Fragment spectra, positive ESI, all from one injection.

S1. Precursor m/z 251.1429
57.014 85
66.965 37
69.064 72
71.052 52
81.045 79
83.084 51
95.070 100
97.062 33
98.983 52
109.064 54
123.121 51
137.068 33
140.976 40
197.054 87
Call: No confident formula. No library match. Observed at 14.1 min.

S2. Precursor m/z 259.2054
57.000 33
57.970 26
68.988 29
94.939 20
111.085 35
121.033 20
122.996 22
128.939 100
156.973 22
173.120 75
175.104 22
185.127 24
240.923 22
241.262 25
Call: No confident formula. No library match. Observed at 14.1 min.

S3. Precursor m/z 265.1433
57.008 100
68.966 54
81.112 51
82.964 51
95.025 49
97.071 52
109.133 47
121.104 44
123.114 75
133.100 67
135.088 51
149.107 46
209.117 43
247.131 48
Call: Best ion formula, uncertain: C15H21O4+. Some main peaks are unassigned, so the spectrum may be mixed. Observed at 14.1 min.

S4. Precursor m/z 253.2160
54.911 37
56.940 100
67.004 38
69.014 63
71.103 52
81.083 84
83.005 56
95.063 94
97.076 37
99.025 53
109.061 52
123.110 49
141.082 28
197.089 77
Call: No confident formula. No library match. Observed at 14.1 min.

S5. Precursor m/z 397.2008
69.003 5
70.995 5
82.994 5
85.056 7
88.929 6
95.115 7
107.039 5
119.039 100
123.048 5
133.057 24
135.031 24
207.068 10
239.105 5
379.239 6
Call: Ion formula C24H29O5+; adduct and structure open. This scan alone may not settle the call. Some main peaks are unassigned, so the spectrum may be mixed. Observed at 14.1 min.

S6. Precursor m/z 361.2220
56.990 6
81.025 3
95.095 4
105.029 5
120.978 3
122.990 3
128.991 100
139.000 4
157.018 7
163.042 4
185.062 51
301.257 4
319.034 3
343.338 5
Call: Ion formula C18H33O7+; adduct and structure open. This scan alone may not settle the call. Some main peaks are unassigned, so the spectrum may be mixed. Observed at 14.1 min.

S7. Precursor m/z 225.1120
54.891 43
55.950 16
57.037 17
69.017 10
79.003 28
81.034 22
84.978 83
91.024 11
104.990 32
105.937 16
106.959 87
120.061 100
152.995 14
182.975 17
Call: Best ion formula, uncertain: C12H17O4+. Some main peaks are unassigned, so the spectrum may be mixed. Observed at 14.1 min.

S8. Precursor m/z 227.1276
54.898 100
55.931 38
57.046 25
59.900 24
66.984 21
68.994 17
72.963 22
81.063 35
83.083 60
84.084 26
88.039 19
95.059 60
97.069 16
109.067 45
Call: Ion formula C12H19O4+; adduct and structure open. This scan alone may not settle the call. Some main peaks are unassigned, so the spectrum may be mixed. Observed at 14.1 min.

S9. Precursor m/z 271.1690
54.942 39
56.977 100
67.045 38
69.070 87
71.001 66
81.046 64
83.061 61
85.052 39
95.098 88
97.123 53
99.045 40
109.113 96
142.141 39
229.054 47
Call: No confident formula. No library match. Observed at 14.1 min.

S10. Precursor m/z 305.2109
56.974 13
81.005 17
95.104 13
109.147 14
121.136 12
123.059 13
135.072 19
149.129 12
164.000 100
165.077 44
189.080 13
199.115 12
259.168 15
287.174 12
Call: Mass differences fit C2H6O to 259.168. No confident formula. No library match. Observed at 14.1 min.

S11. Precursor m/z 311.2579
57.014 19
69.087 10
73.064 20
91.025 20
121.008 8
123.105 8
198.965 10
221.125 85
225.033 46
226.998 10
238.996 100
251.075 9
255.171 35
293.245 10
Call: Best ion formula, uncertain: C19H35O3+. Some main peaks are unassigned, so the spectrum may be mixed. Observed at 14.1 min.

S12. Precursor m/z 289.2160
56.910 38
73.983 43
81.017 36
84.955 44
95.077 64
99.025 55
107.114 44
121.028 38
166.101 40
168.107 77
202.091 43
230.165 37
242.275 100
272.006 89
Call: Best ion formula, uncertain: C19H29O2+. Some main peaks are unassigned, so the spectrum may be mixed. Observed at 14.1 min.

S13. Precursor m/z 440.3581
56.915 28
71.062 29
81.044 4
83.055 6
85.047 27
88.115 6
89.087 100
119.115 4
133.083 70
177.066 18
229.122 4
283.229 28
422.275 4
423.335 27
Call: Ion formula C22H50NO7+; adduct and structure open. This scan alone may not settle the call. Some main peaks are unassigned, so the spectrum may be mixed. Observed at 14.1 min.

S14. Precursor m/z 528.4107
57.041 13
71.086 28 C5H11+
84.995 22
86.978 7
88.071 6
89.026 87
102.136 16
114.107 6
133.065 100 C9H9O+
177.080 39
229.148 11
283.146 8
371.237 28
511.402 19
Call: Ion formula C26H58NO9+; adduct and structure open. Likely class: Organooxygen compounds. This scan alone may not settle the call. Observed at 14.1 min.

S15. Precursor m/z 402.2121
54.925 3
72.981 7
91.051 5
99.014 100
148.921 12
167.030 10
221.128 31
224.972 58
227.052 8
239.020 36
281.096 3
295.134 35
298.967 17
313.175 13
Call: Likely siloxane background ion. This scan alone may not settle the call. Observed at 14.1 min.

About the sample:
Source: Homo sapiens
Acquired on: Orbitrap Eclipse
Study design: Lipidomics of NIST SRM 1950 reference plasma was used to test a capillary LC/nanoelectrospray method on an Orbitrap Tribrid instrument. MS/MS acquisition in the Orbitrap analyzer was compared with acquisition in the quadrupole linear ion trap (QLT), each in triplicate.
Method: MS/MS in quadrupole linear ion trap
Material: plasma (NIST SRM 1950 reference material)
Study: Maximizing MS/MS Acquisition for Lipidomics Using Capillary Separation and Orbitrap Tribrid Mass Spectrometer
Keywords: lipidomics, nanoLC, tribrid instrument
